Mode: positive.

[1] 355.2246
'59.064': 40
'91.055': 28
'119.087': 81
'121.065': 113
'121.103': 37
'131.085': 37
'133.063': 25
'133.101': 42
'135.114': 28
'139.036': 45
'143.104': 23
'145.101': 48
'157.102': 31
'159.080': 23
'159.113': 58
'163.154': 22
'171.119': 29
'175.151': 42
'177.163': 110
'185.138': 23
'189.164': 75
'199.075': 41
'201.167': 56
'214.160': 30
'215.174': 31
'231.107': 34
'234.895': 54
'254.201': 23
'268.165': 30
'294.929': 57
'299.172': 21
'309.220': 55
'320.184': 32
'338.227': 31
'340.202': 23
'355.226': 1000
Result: Ion formula probably C23H31O3+. A better scan would help confirm this. RT = 50 s

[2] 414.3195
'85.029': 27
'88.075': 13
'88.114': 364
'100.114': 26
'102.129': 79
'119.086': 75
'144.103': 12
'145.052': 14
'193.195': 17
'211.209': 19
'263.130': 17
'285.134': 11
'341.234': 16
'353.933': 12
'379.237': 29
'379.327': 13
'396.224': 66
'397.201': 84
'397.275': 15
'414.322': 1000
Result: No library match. Formula: undetermined. Low-mass fragments fit 119.086 C9H11+, 85.029 C4H5O2+. RT = 51 s

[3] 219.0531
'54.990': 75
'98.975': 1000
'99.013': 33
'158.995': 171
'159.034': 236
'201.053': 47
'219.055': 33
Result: Likely metal adduct ion. Estimated probability 0.60. RT = 52 s

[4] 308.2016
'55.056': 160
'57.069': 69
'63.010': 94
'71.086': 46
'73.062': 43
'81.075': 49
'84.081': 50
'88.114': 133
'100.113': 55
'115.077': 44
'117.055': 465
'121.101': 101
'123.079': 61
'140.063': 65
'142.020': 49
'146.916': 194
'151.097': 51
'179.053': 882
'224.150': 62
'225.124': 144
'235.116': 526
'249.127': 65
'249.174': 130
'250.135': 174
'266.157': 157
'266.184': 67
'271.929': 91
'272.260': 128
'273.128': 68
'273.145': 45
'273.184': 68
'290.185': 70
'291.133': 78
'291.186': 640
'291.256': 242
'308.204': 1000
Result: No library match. Formula: undetermined. Low-mass fragments fit 121.101 C9H13+, 117.055 C5H9O3+, 100.113 C6H14N+, 84.081 C5H10N+, 71.086 C5H11+, 57.069 C4H9+. RT = 52 s

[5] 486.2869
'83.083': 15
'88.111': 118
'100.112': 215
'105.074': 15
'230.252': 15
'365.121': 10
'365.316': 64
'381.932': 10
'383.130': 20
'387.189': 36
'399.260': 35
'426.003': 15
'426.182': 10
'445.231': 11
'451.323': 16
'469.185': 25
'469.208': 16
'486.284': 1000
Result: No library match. Formula: undetermined. Low-mass fragments fit 100.112 C6H14N+, 88.111 C5H14N+. RT = 54 s

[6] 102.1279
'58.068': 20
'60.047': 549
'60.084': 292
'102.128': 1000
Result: Ion formula probably C6H16N+. RT = 55 s

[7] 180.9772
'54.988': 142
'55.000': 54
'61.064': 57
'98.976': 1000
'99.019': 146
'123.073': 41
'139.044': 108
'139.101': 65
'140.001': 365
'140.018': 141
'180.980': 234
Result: Likely inorganic or metal-containing ion. Estimated probability 0.80. RT = 55 s

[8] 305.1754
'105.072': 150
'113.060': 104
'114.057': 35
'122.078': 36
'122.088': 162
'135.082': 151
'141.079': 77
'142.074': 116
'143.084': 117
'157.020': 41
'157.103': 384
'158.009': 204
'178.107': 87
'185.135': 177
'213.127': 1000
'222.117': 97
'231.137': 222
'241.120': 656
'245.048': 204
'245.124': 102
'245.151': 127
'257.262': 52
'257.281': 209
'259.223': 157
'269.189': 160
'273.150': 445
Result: Ion formula probably C18H25O4+. RT = 55 s

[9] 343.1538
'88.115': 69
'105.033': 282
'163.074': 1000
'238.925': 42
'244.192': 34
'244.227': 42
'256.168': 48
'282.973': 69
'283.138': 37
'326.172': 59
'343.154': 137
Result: Ion formula C20H23O5+; adduct and structure open. A better scan would help confirm this. RT = 55 s

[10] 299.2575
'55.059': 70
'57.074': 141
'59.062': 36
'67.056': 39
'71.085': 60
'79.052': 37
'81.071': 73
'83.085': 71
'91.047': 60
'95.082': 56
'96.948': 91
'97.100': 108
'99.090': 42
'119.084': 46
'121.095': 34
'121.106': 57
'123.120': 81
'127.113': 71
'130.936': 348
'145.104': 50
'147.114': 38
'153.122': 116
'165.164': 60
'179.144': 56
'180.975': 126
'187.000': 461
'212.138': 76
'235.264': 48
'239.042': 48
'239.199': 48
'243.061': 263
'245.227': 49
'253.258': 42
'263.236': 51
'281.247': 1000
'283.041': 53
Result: Ion formula C18H35O3+; adduct and structure open. A better scan would help confirm this. RT = 57 s

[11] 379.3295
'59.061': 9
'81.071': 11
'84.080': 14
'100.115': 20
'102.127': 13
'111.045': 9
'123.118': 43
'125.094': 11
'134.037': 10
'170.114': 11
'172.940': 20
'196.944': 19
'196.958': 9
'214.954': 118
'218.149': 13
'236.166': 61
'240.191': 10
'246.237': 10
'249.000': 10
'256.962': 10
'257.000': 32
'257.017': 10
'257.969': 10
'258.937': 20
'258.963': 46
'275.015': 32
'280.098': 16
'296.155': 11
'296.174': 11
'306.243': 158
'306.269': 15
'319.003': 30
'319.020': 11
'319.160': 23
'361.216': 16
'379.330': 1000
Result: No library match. Formula: undetermined. Low-mass fragments fit 111.045 C6H7O2+, 102.127 C6H16N+, 84.080 C5H10N+, 81.071 C6H9+, 59.061 C2H7N2+. RT = 58 s

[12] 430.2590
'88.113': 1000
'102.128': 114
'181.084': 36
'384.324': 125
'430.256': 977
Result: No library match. Formula candidates: C25H36NO5+ (score 0.45, explains 59%). Low-mass fragments fit 102.128 C6H16N+, 88.113 C5H14N+. RT = 58 s

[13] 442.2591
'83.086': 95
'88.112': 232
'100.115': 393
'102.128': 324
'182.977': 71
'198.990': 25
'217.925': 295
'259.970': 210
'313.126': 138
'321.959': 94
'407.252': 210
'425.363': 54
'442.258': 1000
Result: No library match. Formula: undetermined. Low-mass fragments fit 102.128 C6H16N+, 88.112 C5H14N+, 83.086 C6H11+. RT = 58 s

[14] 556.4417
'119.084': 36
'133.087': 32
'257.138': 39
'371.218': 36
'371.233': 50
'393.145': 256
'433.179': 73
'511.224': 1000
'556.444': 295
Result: Ion formula probably C28H62NO9+. A better scan would help confirm this. Some main peaks are unassigned, so the spectrum may be mixed. RT = 58 s

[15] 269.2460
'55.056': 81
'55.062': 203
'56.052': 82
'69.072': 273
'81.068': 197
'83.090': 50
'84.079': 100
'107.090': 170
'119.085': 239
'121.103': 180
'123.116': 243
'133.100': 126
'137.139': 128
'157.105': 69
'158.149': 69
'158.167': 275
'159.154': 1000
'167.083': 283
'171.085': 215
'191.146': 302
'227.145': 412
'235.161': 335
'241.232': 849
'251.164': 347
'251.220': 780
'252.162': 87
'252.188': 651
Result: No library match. Formula: undetermined. Low-mass fragments fit 123.116 C9H15+. RT = 60 s

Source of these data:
Sample origin: Mus musculus
Study design: Lipidomics of plasma, kidney, sciatic nerve and retina from control (db/m) and diabetic (db/db) mice. The study compares diabetic with control animals within each tissue to look at microvascular complications.
Genotype: db/db
Enos background: +/+
Health: diabetic
Material: retina
Data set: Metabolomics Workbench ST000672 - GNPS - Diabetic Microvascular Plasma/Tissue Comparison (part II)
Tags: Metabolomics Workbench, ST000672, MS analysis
